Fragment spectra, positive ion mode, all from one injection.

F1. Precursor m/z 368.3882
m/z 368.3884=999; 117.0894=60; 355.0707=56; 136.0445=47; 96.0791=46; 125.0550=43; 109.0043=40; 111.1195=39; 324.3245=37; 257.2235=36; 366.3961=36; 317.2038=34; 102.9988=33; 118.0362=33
Best ion formula, uncertain: C24H50NO+. This scan alone may not settle the call. Retention time: 9.6 min.

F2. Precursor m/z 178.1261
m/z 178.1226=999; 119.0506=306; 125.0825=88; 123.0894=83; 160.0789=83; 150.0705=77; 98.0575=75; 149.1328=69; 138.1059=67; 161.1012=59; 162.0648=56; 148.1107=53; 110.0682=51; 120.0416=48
No confident match or formula. Retention time: 9.5 min.

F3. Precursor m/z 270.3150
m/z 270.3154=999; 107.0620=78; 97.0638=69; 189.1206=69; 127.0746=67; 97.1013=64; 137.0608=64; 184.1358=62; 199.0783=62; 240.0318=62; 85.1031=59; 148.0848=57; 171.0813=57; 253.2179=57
Best ion formula, uncertain: C18H40N+. Retention time: 9.8 min.

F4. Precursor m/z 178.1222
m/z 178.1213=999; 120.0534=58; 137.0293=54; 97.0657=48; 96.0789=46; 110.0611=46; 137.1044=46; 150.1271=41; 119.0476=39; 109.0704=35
Ion formula C11H16NO+; adduct and structure open. This scan alone may not settle the call. Retention time: 9.7 min.

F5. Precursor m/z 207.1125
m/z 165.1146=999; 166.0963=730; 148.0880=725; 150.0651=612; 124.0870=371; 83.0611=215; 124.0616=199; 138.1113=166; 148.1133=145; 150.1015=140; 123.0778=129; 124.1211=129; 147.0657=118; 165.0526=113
Ion formula C11H15N2O2+; adduct and structure open. Another ion of the same compound would help confirm this. Retention time: 9.5 min.

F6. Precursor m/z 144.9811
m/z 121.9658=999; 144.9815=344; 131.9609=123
Reads as inorganic or metal-containing ion. (p = 0.80). Retention time: 9.8 min.

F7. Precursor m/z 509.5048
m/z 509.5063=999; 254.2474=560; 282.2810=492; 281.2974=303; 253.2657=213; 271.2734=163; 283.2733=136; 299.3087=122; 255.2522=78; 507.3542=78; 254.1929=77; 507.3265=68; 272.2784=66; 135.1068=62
Best ion formula, uncertain: C32H65N2O2+. This scan alone may not settle the call. Retention time: 9.8 min.

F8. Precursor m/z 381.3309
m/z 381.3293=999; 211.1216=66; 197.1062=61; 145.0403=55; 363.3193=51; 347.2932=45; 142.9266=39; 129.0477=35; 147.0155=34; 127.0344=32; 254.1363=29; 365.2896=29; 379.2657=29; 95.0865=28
Precursor loses H2O to 363.3193. Retention time: 9.7 min.

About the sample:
Acquired on: maXis
Study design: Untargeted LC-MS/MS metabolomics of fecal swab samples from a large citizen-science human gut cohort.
Sample metadata: run type: blank
Project: AmericanGut3K dataset
